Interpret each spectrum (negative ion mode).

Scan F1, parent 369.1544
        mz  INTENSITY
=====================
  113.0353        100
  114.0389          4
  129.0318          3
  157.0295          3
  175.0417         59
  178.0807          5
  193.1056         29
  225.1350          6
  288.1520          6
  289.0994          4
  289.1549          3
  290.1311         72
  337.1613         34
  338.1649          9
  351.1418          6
Ion formula probably C18H25O8-. Another ion of the same compound would help confirm this. Much of the strong signal is not assigned to this ion. Collision energy 35.

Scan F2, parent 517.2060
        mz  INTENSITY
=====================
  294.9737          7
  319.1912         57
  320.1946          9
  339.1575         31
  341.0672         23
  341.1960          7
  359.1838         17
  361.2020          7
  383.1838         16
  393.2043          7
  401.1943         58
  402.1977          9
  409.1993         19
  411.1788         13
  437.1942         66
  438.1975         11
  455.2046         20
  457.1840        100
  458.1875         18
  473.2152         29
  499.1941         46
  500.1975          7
Losses from the precursor: H2O to 499.1941, CO2 to 473.2152, C2H4O2 to 457.1840. Ion formula probably C27H33O10-. Another ion of the same compound would help confirm this. Collision energy 35.

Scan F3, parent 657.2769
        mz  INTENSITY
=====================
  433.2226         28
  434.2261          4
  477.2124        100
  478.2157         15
Losses from the precursor: C6H12O6 to 477.2124. Ion formula probably C31H45O15-. Collision energy 35.

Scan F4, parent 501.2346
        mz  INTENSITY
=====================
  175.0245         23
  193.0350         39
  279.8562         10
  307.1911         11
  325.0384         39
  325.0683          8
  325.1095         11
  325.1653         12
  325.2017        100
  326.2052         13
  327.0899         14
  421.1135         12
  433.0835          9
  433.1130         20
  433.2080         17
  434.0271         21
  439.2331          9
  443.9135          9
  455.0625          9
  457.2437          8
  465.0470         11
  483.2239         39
Losses from the precursor: H2O to 483.2239, C6H8O6 to 325.2017. Ion formula probably C24H37O11-. Collision energy 35.

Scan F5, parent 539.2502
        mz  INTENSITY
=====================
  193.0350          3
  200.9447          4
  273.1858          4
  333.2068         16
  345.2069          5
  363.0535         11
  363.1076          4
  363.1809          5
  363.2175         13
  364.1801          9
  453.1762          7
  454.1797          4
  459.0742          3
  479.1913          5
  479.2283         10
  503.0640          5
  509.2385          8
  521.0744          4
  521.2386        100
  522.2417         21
Losses from the precursor: H2O to 521.2386, C6H8O6 to 363.2175. Ion formula probably C27H39O11-. Collision energy 35.

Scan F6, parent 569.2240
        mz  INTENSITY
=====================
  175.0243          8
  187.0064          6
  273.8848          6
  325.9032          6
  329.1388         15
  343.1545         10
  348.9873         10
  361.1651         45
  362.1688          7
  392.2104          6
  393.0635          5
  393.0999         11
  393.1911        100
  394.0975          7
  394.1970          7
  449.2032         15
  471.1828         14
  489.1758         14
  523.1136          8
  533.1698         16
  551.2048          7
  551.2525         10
Losses from the precursor: C6H8O6 to 393.1911. Ion formula probably C27H37O13-. Collision energy 35.

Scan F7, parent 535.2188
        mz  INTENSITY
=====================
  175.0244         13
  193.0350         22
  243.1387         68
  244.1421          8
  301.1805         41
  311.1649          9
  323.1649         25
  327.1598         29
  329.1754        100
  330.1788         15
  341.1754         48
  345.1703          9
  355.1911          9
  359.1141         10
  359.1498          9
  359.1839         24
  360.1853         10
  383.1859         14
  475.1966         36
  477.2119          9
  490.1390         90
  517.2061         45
Losses from the precursor: H2O to 517.2061, C2H4O2 to 475.1966. Ion formula probably C27H35O11-. Collision energy 35.

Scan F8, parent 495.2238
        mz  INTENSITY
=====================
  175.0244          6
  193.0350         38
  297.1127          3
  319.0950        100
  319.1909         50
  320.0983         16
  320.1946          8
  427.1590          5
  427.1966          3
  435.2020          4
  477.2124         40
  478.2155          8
Losses from the precursor: H2O to 477.2124, C6H8O6 to 319.1909. Ion formula probably C25H35O10-. Collision energy 35.
Structure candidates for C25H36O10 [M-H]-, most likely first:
Atractyligenin 2-glucuronide, C=C1C2CCC3C4(C)CC(OC5OC(C(=O)O)C(O)C(O)C5O)CC(C(=O)O)C4CCC3(C2)C1O (17%)
none of these (83%)
